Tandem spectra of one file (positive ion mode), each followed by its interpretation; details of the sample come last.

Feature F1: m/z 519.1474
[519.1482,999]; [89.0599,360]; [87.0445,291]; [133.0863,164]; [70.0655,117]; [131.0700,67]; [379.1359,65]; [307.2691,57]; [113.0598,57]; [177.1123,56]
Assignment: Low-mass fragments fit 133.0863 C6H13O3+, 113.0598 C6H9O2+, 89.0599 C4H9O2+, 87.0445 C4H7O2+, 70.0655 C4H8N+. Often a marker: 133.0863 (polyethylene glycol unit), 89.0599 (polyethylene glycol unit), 70.0655 (proline immonium); isomers are possible. tR 166 s.

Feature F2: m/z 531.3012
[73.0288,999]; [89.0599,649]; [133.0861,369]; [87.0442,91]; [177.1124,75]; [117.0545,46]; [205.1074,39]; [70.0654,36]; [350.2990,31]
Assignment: Main product ions: 177.1124 C8H17O4+, 133.0861 C6H13O3+, 117.0545 C5H9O3+, 89.0599 C4H9O2+, 87.0442 C4H7O2+, 73.0288 C3H5O2+. Best ion formula, uncertain: C23H47O13+. (p = 0.70). tR 173 s.
Chance of each structure for C23H46O13 [M+H]+: O=C(O)CCOCCOCCOCCOCCOCCOCCOCCOCCOCCOCCO 0.11; O=COCCOCCOCCOCCOCCOCCOCCOCCOCCOCCOCCO (in silico) 0.07; COC(=O)COCCOCCOCCOCCOCCOCCOCCOCCOCCOCCO 0.06; none of these 0.76

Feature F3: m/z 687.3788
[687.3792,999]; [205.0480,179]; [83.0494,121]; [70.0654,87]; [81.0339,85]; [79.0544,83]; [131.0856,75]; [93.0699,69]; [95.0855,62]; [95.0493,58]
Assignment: Low-mass fragments fit 131.0856 C10H11+, 95.0855 C7H11+, 95.0493 C6H7O+, 93.0699 C7H9+, 83.0494 C5H7O+, 81.0339 C5H5O+, 79.0544 C6H7+, 70.0654 C4H8N+. Often a marker: 70.0654 (proline immonium); isomers are possible. tR 174 s.

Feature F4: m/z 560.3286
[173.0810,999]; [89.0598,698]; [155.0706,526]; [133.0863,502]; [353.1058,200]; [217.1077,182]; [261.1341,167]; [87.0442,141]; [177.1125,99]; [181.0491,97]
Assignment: Fragment formulas: 261.1341 C12H21O6+, 217.1077 C10H17O5+, 173.0810 C8H13O4+, 155.0706 C8H11O3+, 133.0863 C6H13O3+, 89.0598 C4H9O2+. [M+NH4]+ of C24H46O13; a weak lead is O=C(O)CCCCC(=O)OCCOCCOCCOCCOCCOCCOCCOCCOCCO or something close to it. (p = 0.51). tR 182 s.
Chance of each structure for C24H46O13 [M+NH4]+: O=C(O)CCCCC(=O)OCCOCCOCCOCCOCCOCCOCCOCCOCCO 0.41; none of these 0.59

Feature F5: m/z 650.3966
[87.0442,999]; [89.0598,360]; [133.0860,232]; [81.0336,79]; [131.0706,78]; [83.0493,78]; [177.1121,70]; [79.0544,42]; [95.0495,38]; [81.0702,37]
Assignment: Candidate ion formulas, none certain: C28H60NO15+ (100% of fragment height). Low-mass fragments fit 133.0860 C6H13O3+, 131.0706 C6H11O3+, 89.0598 C4H9O2+, 87.0442 C4H7O2+, 83.0493 C5H7O+, 81.0336 C5H5O+. Often a marker: 133.0860 (polyethylene glycol unit), 89.0598 (polyethylene glycol unit); isomers are possible. tR 186 s.

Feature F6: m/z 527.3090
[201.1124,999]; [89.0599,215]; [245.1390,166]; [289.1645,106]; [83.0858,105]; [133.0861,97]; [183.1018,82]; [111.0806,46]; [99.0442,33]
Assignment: Assigned ions: 289.1645 C14H25O6+, 245.1390 C12H21O5+, 201.1124 C10H17O4+, 133.0861 C6H13O3+, 89.0599 C4H9O2+, 83.0858 C6H11+. Likely O=C(CCCCCCC(=O)OCCOCCOCCOCCO)OCCOCCOCCOCCO (C24H46O12, [M+H]+). (p = 0.74). tR 200 s.
Chance of each structure for C24H46O12 [M+H]+: O=C(CCCCCCC(=O)OCCOCCOCCOCCO)OCCOCCOCCOCCO 0.74; none of these 0.26

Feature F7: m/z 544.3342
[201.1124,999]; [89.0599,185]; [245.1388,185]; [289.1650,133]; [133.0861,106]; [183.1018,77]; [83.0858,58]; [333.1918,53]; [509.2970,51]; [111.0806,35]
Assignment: Peaks explained: 289.1650 C14H25O6+, 245.1388 C12H21O5+, 201.1124 C10H17O4+, 89.0599 C4H9O2+. Tentatively O=C(CCCCCCC(=O)OCCOCCOCCOCCO)OCCOCCOCCOCCO (C24H46O12, [M+NH4]+). Class: Fatty Acyls. (p = 0.62). tR 200 s.
Chance of each structure for C24H46O12 [M+NH4]+: O=C(CCCCCCC(=O)OCCOCCOCCOCCO)OCCOCCOCCOCCO 0.62; none of these 0.38

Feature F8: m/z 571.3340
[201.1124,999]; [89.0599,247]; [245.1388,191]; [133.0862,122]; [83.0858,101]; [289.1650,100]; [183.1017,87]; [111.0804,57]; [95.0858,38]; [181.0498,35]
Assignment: Fragments: 245.1388 C12H21O5+, 201.1124 C10H17O4+, 133.0862 C6H13O3+, 89.0599 C4H9O2+. Best ion formula, uncertain: C26H51O13+. Class: Organooxygen compounds. (p = 0.84). tR 203 s.

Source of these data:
Source: Homo sapiens
MS platform: Q Exactive
Clinical group: Staphylococcus aureus device infection
Material: saliva swab
Method: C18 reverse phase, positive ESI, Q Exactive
Treatment: bacteriophage therapy with antibiotics
Extract: methanol-water (4:1)
Time: day 18
Dataset: Bacteriophage
